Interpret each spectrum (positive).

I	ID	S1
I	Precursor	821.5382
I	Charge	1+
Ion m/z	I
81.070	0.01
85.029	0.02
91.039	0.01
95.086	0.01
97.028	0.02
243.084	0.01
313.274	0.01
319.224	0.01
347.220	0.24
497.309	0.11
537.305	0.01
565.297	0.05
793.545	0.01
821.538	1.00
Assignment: Best ion formula, uncertain: C46H77O12+. This scan alone may not settle the call. It comes off at 9.1 min.

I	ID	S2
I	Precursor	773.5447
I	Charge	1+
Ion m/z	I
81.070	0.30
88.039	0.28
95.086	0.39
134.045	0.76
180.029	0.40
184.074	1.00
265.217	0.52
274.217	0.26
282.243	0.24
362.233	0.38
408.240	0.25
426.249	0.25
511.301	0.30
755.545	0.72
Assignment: Small ions: 95.086 C7H11+, 88.039 C3H6NO2+, 81.070 C6H9+. It comes off at 9.1 min.

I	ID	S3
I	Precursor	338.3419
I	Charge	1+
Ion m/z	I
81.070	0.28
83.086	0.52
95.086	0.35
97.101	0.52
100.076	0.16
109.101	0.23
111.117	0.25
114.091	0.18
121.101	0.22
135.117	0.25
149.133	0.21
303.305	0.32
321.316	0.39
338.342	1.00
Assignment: Likely formula C22H43NO ([M+H]+, ion C22H44NO+). Class: Fatty Acyls. Confidence 0.98. It comes off at 9.1 min.
Peaks: 338.342: C22H44NO+ (precursor); 321.316: C22H41O+ (loss of NH3); 303.305: C22H39+ (loss of H2O + NH3); 149.133: C11H17+; 135.117: C10H15+; 121.101: C9H13+; 114.091: C6H12NO+; 111.117: C8H15+; 109.101: C8H13+; 100.076: C5H10NO+; 97.101: C7H13+; 95.086: C7H11+; 83.086: C6H11+; 81.070: C6H9+

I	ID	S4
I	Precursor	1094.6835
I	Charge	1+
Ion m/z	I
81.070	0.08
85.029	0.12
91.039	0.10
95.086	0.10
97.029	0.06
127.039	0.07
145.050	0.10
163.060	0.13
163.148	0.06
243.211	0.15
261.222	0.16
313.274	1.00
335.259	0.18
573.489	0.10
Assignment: Small ions: 163.148 C12H19+, 127.039 C6H7O3+, 97.029 C5H5O2+, 95.086 C7H11+, 91.039 C3H7O3+, 85.029 C4H5O2+, 81.070 C6H9+. It comes off at 9.1 min.

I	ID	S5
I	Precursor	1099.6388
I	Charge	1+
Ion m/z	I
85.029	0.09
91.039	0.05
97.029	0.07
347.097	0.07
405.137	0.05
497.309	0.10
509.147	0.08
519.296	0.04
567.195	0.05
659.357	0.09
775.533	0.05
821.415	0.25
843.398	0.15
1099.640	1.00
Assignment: Mass differences fit C12H20O10 to 775.533. Small ions: 97.029 C5H5O2+, 91.039 C3H7O3+, 85.029 C4H5O2+. It comes off at 9.1 min.

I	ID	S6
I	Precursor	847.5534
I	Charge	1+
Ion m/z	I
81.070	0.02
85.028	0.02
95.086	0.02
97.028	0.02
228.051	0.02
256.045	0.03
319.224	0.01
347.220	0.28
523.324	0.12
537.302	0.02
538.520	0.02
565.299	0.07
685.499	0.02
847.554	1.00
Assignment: Small ions: 97.028 C5H5O2+, 95.086 C7H11+, 85.028 C4H5O2+, 81.070 C6H9+. It comes off at 9.2 min.

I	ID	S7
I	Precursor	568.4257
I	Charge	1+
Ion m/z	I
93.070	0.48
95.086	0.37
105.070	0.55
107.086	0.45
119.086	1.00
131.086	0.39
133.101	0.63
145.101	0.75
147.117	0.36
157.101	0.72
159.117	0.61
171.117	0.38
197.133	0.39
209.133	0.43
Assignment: Small ions: 171.117 C13H15+, 159.117 C12H15+, 157.101 C12H13+, 147.117 C11H15+, 145.101 C11H13+, 133.101 C10H13+, 131.086 C10H11+, 119.086 C9H11+, 107.086 C8H11+, 105.070 C8H9+, 95.086 C7H11+, 93.070 C7H9+. It comes off at 9.2 min.

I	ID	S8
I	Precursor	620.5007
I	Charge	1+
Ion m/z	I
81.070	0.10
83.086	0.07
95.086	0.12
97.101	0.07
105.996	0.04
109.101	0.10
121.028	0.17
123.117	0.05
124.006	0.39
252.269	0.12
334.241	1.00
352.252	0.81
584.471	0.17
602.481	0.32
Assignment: Small ions: 109.101 C8H13+, 97.101 C7H13+, 95.086 C7H11+, 83.086 C6H11+, 81.070 C6H9+. It comes off at 9.2 min.

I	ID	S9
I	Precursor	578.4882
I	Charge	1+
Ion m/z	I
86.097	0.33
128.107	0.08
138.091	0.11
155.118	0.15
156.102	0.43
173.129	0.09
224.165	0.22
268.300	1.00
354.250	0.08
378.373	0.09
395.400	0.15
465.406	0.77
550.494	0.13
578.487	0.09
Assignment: Mass differences fit CO to 550.494. Candidate ion formulas, none certain: C34H64N3O4+ (96% of fragment height). Under C34H64N3O4+: peaks explained: 550.494 C33H64N3O3+, 465.406 C28H53N2O3+, 395.400 C25H51N2O+, 378.373 C25H48NO+, 268.300 C18H38N+, 224.165 C13H22NO2+, 173.129 C8H17N2O2+, 156.102 C8H14NO2+, 155.118 C8H15N2O+, 138.091 C8H12NO+, 128.107 C7H14NO+, 86.097 C5H12N+. It comes off at 9.2 min.

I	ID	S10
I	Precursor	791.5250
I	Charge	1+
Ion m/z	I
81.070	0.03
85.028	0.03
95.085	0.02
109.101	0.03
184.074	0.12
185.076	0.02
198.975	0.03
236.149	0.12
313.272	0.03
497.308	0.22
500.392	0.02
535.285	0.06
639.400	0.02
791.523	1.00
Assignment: Small ions: 109.101 C8H13+, 95.085 C7H11+, 85.028 C4H5O2+, 81.070 C6H9+. It comes off at 9.2 min.

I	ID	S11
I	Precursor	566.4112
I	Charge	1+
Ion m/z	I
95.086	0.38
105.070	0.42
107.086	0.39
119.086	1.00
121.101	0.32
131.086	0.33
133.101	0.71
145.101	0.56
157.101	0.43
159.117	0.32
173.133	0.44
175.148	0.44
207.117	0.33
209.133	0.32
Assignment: Small ions: 173.133 C13H17+, 159.117 C12H15+, 157.101 C12H13+, 145.101 C11H13+, 133.101 C10H13+, 131.086 C10H11+, 121.101 C9H13+, 119.086 C9H11+, 107.086 C8H11+, 105.070 C8H9+, 95.086 C7H11+. Candidate ion formulas, none certain: C38H52N3O+ (100% of fragment height). It comes off at 9.3 min.

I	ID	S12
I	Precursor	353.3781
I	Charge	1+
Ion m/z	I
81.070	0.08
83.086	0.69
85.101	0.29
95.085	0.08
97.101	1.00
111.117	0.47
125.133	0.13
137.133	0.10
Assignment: Likely formula C24H48O ([M+H]+, ion C24H49O+). Confidence 0.84. It comes off at 9.3 min.
Peaks: 137.133: C10H17+; 125.133: C9H17+; 111.117: C8H15+; 97.101: C7H13+; 95.085: C7H11+; 85.101: C6H13+; 83.086: C6H11+; 81.070: C6H9+

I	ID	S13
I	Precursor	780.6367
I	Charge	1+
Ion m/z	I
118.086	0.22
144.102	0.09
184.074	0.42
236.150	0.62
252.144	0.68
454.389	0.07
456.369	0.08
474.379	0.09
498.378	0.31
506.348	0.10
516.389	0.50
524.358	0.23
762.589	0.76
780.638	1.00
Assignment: Small ions: 144.102 C7H14NO2+, 118.086 C5H12NO2+. It comes off at 9.4 min.

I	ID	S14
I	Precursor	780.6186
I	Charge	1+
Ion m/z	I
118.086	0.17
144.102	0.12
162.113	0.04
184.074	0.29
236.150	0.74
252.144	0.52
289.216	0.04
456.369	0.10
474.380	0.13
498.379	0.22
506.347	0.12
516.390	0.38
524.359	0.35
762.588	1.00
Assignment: Small ions: 144.102 C7H14NO2+, 118.086 C5H12NO2+. It comes off at 9.4 min.

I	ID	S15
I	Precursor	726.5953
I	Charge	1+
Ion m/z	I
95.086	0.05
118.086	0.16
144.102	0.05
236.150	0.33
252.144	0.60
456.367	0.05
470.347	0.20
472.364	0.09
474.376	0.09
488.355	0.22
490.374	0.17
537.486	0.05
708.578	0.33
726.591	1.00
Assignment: Small ions: 118.086 C5H12NO2+, 95.086 C7H11+. It comes off at 9.4 min.

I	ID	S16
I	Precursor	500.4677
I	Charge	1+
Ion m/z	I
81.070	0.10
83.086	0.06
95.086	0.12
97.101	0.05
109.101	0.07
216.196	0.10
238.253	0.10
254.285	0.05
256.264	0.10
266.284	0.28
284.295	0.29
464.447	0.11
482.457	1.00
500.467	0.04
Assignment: Tentatively the lipid Cer 30:0;O3 (C30H61NO4, [M+H]+). Confidence 0.52. It comes off at 9.4 min.
Peaks: 500.467: C30H62NO4+ (precursor); 482.457: C30H60NO3+ (loss of H2O); 464.447: C30H58NO2+ (loss of 2 H2O); 284.295: C18H38NO+; 266.284: C18H36N+; 256.264: C16H34NO+; 254.285: C17H36N+; 238.253: C16H32N+; 216.196: C12H26NO2+; 109.101: C8H13+; 97.101: C7H13+; 95.086: C7H11+; 83.086: C6H11+; 81.070: C6H9+

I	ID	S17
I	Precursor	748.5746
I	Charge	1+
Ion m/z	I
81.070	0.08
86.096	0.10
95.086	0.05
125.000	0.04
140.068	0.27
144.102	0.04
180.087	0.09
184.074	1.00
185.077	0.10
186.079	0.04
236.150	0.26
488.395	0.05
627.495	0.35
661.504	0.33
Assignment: Small ions: 95.086 C7H11+, 86.096 C5H12N+, 81.070 C6H9+. It comes off at 9.4 min.

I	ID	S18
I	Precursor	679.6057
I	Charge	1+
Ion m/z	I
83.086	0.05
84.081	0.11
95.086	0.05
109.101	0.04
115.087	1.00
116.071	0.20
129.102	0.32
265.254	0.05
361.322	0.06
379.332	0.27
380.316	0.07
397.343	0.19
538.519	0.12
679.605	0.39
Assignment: Small ions: 129.102 C6H13N2O+, 116.071 C5H10NO2+, 115.087 C5H11N2O+, 84.081 C5H10N+. It comes off at 9.4 min.

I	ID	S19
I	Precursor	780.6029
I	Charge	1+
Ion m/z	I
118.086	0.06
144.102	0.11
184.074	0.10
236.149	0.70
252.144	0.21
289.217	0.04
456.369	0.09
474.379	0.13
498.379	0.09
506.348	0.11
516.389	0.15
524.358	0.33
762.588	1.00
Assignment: Small ions: 144.102 C7H14NO2+, 118.086 C5H12NO2+. It comes off at 9.5 min.

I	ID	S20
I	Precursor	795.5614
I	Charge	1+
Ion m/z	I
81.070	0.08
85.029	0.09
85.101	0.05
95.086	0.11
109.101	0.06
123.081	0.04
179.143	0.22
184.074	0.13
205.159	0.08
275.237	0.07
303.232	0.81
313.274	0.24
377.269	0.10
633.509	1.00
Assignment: Mass differences fit C6H10O5 to 633.509. Small ions: 109.101 C8H13+, 95.086 C7H11+, 85.101 C6H13+, 85.029 C4H5O2+, 81.070 C6H9+. It comes off at 9.5 min.

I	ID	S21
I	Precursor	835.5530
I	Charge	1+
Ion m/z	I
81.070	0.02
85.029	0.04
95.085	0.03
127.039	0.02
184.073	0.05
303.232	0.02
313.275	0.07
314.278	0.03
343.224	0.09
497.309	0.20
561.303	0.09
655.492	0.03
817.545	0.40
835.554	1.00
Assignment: Mass differences fit H2O to 817.545. Small ions: 127.039 C6H7O3+, 95.085 C7H11+, 85.029 C4H5O2+, 81.070 C6H9+. It comes off at 9.5 min.

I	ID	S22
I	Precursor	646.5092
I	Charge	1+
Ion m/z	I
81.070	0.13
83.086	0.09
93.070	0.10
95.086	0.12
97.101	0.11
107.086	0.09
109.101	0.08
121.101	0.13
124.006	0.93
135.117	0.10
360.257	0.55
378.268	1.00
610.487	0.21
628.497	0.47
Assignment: Likely formula C36H71NO6S ([M+H]+, ion C36H72NO6S+). Confidence 0.82. It comes off at 9.5 min.
Structure candidates for C36H71NO6S [M+H]+, most likely first: CC(C)CCCCCCCCCCCC=CC(O)C(CS(=O)(=O)O)NC(=O)CC(O)CCCCCCCCCCCC(C)C (in silico), p=15%; CCCCCCCCCCCCCCC=CC(O)C(CS(=O)(=O)O)NC(=O)C(O)CCCCCCCCCCCCCCC, p=5%; not listed, p=80%
Peaks: 628.497: C36H70NO5S+ (loss of H2O); 610.487: C36H68NO4S+ (loss of 2 H2O); 378.268: C19H40NO4S+; 360.257: C19H38NO3S+; 135.117: C10H15+; 124.006: C2H6NO3S+; 121.101: C9H13+; 109.101: C8H13+; 107.086: C8H11+; 97.101: C7H13+; 95.086: C7H11+; 93.070: C7H9+; 83.086: C6H11+; 81.070: C6H9+

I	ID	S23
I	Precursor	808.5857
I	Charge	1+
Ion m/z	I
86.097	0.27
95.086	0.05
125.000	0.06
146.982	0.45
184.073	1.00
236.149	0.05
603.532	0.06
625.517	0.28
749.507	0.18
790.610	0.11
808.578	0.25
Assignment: Best ion formula, uncertain: C44H84NNaO8P+. Class: Glycerophospholipids. Confidence 0.77. It comes off at 9.5 min.
Peaks: 808.578: C44H84NNaO8P+ (precursor); 749.507: C41H75NaO8P+ (loss of C3H9N); 603.532: C37H72NaO4+; 236.149: C10H22NO5+; 146.982: C2H5NaO4P+; 95.086: C7H11+; 86.097: C5H12N+

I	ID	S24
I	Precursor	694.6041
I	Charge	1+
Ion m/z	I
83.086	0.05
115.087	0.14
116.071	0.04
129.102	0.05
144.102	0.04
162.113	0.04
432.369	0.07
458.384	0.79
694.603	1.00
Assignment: Small ions: 129.102 C6H13N2O+, 116.071 C5H10NO2+, 115.087 C5H11N2O+, 83.086 C6H11+. It comes off at 9.5 min.

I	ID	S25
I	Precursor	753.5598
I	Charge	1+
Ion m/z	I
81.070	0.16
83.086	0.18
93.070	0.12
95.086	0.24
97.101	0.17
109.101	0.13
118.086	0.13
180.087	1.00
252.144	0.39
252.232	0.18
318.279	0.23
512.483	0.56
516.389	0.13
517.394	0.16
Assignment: Small ions: 118.086 C5H12NO2+, 109.101 C8H13+, 97.101 C7H13+, 95.086 C7H11+, 93.070 C7H9+, 83.086 C6H11+, 81.070 C6H9+. It comes off at 9.6 min.

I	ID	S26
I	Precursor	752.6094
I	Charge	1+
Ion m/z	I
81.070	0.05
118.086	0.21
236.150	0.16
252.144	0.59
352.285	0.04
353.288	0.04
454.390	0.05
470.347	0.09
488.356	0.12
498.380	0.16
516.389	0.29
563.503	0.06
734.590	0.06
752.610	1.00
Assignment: Small ions: 118.086 C5H12NO2+, 81.070 C6H9+. It comes off at 9.6 min.

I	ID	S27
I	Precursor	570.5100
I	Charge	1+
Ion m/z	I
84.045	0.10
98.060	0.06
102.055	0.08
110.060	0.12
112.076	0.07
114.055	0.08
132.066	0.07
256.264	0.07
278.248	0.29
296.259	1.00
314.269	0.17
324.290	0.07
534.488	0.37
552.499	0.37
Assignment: Tentatively the lipid Cer 34:1;O4 (C34H67NO5, [M+H]+). Confidence 0.81. It comes off at 9.7 min.
Peaks: 552.499: C34H66NO4+ (loss of H2O); 534.488: C34H64NO3+ (loss of 2 H2O); 324.290: C20H38NO2+; 314.269: C18H36NO3+; 296.259: C18H34NO2+; 278.248: C18H32NO+; 256.264: C16H34NO+; 132.066: C5H10NO3+; 114.055: C5H8NO2+; 112.076: C6H10NO+; 110.060: C6H8NO+; 102.055: C4H8NO2+; 98.060: C5H8NO+; 84.045: C4H6NO+

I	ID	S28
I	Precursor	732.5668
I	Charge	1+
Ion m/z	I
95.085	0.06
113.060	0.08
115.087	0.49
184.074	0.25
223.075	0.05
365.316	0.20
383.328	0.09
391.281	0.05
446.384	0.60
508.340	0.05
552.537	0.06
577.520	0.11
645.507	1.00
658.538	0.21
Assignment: Best ion formula, uncertain: C40H78NO10+. This scan alone may not settle the call. It comes off at 9.8 min.

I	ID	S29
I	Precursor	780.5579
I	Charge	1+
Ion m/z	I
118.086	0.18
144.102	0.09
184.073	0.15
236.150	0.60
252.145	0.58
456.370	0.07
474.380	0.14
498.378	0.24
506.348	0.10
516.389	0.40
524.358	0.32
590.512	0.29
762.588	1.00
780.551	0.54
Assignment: Small ions: 144.102 C7H14NO2+, 118.086 C5H12NO2+. It comes off at 9.8 min.

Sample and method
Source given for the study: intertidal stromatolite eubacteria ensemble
Instrument: Q Exactive
Preparation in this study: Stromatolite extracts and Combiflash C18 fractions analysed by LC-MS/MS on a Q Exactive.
Sample metadata: setting: intertidal pool; material: stromatolite; flag: 10
Title: South African Stromatolites 03/18 Scoenmakerskop
